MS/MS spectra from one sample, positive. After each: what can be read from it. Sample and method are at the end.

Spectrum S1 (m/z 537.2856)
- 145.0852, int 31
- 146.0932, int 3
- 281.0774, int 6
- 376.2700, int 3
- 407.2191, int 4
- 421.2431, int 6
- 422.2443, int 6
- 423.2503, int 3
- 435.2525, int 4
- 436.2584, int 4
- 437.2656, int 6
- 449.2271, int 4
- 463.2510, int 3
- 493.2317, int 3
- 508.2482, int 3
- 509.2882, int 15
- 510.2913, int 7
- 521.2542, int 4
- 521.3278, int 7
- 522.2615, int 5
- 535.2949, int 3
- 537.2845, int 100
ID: C33H37N4O3+; most likely C33H36N4O3 as [M+H]+. No structure assigned. Likely class: Tetrapyrroles and derivatives. Retention time: 563 s.
Peaks:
  145.0852 C7H13O3+
  281.0774 C15H11N3O3+•
  407.2191 C27H27N4+
  423.2503 C28H31N4+
  435.2525 C29H31N4+
  493.2317 C31H31N3O3+•
  509.2882 C32H37N4O2+ (CO lost)
  521.2542 C32H33N4O3+ (CH4 lost)
  522.2615 C32H34N4O3+•
  537.2845 precursor

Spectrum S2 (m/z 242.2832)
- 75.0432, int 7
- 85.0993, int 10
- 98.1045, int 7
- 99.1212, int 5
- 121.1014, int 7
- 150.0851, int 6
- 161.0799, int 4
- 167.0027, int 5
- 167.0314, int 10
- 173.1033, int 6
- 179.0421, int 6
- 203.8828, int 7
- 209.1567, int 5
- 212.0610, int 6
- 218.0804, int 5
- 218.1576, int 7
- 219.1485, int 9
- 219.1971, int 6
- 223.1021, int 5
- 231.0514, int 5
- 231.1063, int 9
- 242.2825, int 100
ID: Ion formula probably C16H36N+. Retention time: 563 s.

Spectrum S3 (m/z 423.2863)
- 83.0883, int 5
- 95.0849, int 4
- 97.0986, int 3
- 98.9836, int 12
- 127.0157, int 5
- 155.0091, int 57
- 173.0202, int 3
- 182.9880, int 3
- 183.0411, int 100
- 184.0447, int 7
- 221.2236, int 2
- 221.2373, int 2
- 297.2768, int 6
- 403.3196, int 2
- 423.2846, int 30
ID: Ion formula probably C21H44O6P+. Retention time: 565 s.
Peaks:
  98.9836 H4O4P+
  127.0157 C2H8O4P+
  155.0091 C3H8O5P+
  183.0411 C5H12O5P+
  297.2768 C19H37O2+
  423.2846 precursor

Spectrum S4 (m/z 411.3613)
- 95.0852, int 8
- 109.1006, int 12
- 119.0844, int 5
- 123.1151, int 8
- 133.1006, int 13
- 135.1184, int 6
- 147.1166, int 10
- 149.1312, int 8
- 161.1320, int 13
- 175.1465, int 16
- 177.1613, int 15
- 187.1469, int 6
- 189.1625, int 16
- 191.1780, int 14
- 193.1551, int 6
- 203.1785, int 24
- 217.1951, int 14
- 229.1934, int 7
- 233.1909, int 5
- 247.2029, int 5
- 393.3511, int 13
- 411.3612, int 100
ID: C29H47O+; most likely C29H46O as [M+H]+. No structure assigned. Likely class: Prenol lipids. Retention time: 566 s.
Peaks:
  95.0852 C7H11+
  109.1006 C8H13+
  119.0844 C9H11+
  133.1006 C10H13+
  147.1166 C11H15+
  149.1312 C11H17+
  161.1320 C12H17+
  175.1465 C13H19+
  187.1469 C14H19+
  189.1625 C14H21+
  191.1780 C14H23+
  203.1785 C15H23+
  229.1934 C17H25+
  393.3511 C29H45+ (H2O lost)
  411.3612 precursor
Ranked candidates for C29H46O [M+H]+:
  CC1(C)CCC2CCC3(C)C(=CCC4C5(C)CCC(=O)C(C)(C)C5CCC43C)C2C1 0.29
  CC1CCC2(C)CCC3(C)C(=CCC4C5(C)CCC(=O)C(C)C5CCC43C)C2C1C 0.03
  something else 0.68

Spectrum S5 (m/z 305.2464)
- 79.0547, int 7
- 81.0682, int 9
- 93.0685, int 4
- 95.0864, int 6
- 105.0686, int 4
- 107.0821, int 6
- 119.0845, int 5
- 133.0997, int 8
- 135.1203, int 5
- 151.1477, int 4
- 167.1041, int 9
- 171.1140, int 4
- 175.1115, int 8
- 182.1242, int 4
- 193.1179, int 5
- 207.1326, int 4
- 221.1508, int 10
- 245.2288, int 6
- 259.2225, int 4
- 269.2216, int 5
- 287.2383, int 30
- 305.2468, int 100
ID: The ion is C20H33O2+. Retention time: 568 s.

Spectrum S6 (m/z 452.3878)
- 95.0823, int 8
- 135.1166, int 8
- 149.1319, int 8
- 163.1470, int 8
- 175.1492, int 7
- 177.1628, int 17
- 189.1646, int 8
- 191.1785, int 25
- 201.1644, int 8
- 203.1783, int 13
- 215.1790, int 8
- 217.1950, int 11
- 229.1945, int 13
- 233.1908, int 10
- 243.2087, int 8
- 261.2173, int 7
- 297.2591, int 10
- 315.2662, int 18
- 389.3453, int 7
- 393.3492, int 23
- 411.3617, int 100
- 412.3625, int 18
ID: Tentative formulas, best first: C31H50NO+ (71% of fragment height). The first would be C31H49NO as [M+H]+. If C31H50NO+: fragment formulas: 411.3617 C29H47O+, 393.3492 C29H45+, 315.2662 C22H35O+, 243.2087 C18H27+, 229.1945 C17H25+, 217.1950 C16H25+, 215.1790 C16H23+, 203.1783 C15H23+, 191.1785 C14H23+, 177.1628 C13H21+, 163.1470 C12H19+, 149.1319 C11H17+, 135.1166 C10H15+. Retention time: 569 s.

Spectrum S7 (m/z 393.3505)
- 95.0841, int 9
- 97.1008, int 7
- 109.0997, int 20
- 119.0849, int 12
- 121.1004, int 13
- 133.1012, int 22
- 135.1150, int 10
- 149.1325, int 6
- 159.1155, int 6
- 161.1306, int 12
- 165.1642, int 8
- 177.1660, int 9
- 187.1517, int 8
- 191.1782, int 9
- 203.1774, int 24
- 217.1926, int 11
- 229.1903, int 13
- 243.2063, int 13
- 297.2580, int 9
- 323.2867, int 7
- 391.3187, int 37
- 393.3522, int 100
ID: Low-mass fragments fit 159.1155 C12H15+, 149.1325 C11H17+, 133.1012 C10H13+, 121.1004 C9H13+, 119.0849 C9H11+, 97.1008 C7H13+. Retention time: 571 s.

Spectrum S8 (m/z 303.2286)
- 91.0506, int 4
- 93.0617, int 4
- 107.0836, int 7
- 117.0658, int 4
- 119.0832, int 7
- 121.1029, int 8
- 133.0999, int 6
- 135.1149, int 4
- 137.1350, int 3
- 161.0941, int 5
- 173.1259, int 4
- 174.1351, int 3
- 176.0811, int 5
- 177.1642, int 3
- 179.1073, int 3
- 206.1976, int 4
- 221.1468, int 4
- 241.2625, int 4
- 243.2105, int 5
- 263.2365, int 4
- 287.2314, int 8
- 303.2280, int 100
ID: The ion is C18H32NaO2+. Another ion of the same compound would help confirm this. Retention time: 572 s.

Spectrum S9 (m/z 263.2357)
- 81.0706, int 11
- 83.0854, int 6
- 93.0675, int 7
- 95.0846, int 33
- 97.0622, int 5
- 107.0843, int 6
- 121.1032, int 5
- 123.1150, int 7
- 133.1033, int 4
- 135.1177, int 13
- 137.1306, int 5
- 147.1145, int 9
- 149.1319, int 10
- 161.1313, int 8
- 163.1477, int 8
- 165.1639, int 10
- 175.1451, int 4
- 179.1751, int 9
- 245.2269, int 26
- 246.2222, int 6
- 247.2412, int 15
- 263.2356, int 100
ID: The ion is C18H31O+. Possibly formed in the source. Retention time: 573 s.

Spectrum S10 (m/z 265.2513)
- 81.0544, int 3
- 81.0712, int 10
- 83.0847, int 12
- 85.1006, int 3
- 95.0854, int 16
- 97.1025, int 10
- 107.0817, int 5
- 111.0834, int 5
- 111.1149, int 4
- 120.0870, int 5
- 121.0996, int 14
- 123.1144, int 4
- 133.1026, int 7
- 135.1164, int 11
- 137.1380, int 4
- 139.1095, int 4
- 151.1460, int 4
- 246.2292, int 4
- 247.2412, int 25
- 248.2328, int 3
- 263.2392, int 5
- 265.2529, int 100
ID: Mass differences fit H2O to 247.2412. Low-mass fragments fit 135.1164 C10H15+, 95.0854 C7H11+, 85.1006 C6H13+, 83.0847 C6H11+. Retention time: 576 s.

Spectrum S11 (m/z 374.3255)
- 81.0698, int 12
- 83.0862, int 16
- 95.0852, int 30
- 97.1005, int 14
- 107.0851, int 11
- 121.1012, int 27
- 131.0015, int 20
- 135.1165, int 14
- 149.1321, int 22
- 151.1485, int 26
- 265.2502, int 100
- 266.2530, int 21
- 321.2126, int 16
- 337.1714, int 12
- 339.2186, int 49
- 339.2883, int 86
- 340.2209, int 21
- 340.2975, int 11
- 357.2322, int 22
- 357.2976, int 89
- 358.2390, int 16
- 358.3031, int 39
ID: Likely the lipid MG 18:1 (C21H40O4, [M+NH4]+). Retention time: 576 s.
Peaks:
  81.0698 C6H9+
  95.0852 C7H11+
  97.1005 C7H13+
  107.0851 C8H11+
  121.1012 C9H13+
  135.1165 C10H15+
  149.1321 C11H17+
  265.2502 C18H33O+
  339.2883 C21H39O3+ (H2O + NH3 lost)
  357.2976 C21H41O4+ (NH3 lost)

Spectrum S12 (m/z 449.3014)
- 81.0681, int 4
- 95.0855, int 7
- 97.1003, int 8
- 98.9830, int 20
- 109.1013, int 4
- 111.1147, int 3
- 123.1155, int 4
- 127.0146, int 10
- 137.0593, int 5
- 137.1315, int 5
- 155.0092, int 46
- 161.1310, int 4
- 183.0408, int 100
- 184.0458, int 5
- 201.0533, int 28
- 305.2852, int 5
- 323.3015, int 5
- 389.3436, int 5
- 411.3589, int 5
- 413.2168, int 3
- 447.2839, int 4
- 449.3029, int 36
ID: Ion formula probably C23H46O6P+. Retention time: 576 s.
Peaks:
  95.0855 C7H11+
  97.1003 C7H13+
  98.9830 H4O4P+
  109.1013 C8H13+
  127.0146 C2H8O4P+
  137.0593 C8H9O2+
  137.1315 C10H17+
  155.0092 C3H8O5P+
  183.0408 C5H12O5P+
  449.3029 precursor
Ranked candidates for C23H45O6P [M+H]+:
  CCCCCC=CCC=CCCCCCCCCOCC(O)COP(=O)(O)OCC (in silico) 0.10
  CCCCCCCCC=CCCCCCCCC1OCC(COP(=O)(OC)OC)O1 0.05
  something else 0.85

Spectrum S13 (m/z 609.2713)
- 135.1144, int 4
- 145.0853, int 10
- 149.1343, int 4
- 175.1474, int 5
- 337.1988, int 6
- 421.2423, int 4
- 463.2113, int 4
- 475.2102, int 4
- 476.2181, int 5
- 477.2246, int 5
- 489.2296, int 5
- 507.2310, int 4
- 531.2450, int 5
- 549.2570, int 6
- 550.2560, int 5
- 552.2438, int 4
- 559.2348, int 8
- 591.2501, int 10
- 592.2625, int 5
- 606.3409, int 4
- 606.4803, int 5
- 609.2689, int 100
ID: Ion formula probably C35H37N4O6+. A better scan would help confirm this. Retention time: 579 s.

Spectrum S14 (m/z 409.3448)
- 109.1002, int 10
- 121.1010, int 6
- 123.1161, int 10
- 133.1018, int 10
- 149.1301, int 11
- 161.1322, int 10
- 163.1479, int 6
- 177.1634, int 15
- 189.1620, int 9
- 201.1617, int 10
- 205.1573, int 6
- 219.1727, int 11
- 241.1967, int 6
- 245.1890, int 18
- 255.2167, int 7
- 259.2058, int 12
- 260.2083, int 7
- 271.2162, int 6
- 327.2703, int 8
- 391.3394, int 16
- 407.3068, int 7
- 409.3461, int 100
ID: Ion formula probably C29H45O+. Retention time: 579 s.

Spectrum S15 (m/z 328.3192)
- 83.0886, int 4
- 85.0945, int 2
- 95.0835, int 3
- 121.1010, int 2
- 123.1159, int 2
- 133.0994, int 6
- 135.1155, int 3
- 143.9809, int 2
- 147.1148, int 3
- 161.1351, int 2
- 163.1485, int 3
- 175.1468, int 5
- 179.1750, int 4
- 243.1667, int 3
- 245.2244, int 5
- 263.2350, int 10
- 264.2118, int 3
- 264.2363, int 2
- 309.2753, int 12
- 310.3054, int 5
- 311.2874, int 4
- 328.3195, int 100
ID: Ion formula probably C20H42NO2+. Retention time: 580 s.

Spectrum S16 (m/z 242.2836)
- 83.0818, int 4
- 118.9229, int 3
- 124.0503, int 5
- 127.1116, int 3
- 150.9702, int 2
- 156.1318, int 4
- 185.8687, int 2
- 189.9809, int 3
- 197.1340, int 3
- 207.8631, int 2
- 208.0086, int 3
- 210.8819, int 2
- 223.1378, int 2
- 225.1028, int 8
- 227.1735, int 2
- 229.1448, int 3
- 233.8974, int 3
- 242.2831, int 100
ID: Ion formula probably C16H36N+. Retention time: 585 s.

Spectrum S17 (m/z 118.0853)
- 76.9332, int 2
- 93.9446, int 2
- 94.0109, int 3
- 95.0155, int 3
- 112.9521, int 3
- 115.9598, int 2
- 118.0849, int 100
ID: Ion formula probably C5H12NO2+. A better scan would help confirm this. Retention time: 586 s.

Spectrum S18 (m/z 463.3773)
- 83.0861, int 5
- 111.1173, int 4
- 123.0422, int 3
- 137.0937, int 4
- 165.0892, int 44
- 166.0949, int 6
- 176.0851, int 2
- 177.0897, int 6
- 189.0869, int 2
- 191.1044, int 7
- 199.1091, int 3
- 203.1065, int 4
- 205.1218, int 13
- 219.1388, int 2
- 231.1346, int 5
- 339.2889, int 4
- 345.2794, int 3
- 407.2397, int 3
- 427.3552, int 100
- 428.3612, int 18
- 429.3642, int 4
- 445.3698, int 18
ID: Ion formula probably C29H51O4+. Another ion of the same compound would help confirm this. Retention time: 588 s.
Peaks:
  83.0861 C6H11+
  165.0892 C10H13O2+
  177.0897 C11H13O2+
  203.1065 C13H15O2+
  205.1218 C13H17O2+
  339.2889 C21H39O3+
  427.3552 C29H47O2+ (2 H2O lost)

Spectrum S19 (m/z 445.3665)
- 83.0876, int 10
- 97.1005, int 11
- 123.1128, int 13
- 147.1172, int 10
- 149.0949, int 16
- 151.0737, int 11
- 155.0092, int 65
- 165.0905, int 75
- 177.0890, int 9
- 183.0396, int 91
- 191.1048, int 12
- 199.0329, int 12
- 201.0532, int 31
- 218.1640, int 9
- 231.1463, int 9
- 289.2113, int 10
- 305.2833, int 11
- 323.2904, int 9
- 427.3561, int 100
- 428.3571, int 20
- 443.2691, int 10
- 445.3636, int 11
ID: The ion is C29H49O3+. A better scan would help confirm this. Retention time: 589 s.

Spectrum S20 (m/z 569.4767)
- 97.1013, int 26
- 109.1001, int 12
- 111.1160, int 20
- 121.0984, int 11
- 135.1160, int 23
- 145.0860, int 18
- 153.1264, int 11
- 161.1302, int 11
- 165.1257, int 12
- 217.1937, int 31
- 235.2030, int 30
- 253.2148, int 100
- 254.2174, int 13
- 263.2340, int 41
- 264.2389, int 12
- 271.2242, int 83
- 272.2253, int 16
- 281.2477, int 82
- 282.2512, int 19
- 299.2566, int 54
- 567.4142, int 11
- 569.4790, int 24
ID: Ion formula probably C34H65O6+. Retention time: 590 s.
Peaks:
  97.1013 C7H13+
  109.1001 C8H13+
  111.1160 C8H15+
  135.1160 C10H15+
  145.0860 C7H13O3+
  153.1264 C10H17O+
  165.1257 C11H17O+
  217.1937 C16H25+
  253.2148 C16H29O2+
  271.2242 C16H31O3+
  299.2566 C18H35O3+
  569.4790 precursor

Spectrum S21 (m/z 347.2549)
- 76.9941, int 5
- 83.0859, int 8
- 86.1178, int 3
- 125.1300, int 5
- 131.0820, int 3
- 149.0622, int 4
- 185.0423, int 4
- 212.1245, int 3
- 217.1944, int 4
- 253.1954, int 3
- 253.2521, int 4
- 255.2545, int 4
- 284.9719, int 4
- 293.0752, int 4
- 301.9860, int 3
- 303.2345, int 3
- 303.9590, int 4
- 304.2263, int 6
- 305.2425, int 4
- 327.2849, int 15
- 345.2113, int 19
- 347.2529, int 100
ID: Ion formula probably C20H36NaO3+. Another ion of the same compound would help confirm this. Retention time: 591 s.

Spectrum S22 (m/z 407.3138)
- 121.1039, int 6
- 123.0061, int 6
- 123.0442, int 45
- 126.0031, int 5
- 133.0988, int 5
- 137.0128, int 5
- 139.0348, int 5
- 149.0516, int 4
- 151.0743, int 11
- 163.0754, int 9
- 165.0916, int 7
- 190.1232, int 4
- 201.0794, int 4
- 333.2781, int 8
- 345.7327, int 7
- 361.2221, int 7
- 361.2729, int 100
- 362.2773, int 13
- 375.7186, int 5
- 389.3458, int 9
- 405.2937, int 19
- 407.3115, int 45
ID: C25H43O4+; most likely C25H42O4 as [M+H]+. No structure assigned. Retention time: 593 s.
Peaks:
  123.0442 C7H7O2+
  151.0743 C9H11O2+
  163.0754 C10H11O2+
  333.2781 C22H37O2+ (C3H6O2 lost)
  361.2729 C23H37O3+ (C2H6O lost)
  407.3115 precursor
Ranked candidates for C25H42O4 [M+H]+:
  ethyl 2-hydroxy-4-methoxy-6-pentadecylbenzoate, CCCCCCCCCCCCCCCc1cc(OC)cc(O)c1C(=O)OCC 0.21
  something else 0.79

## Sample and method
Species: Mus musculus
MS platform: maXis
Study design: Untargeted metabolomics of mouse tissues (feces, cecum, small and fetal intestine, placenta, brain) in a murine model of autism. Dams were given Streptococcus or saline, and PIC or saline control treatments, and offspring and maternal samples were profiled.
Material: feces
Treatment: control with PIC
Data set: CalTech murine model autism study
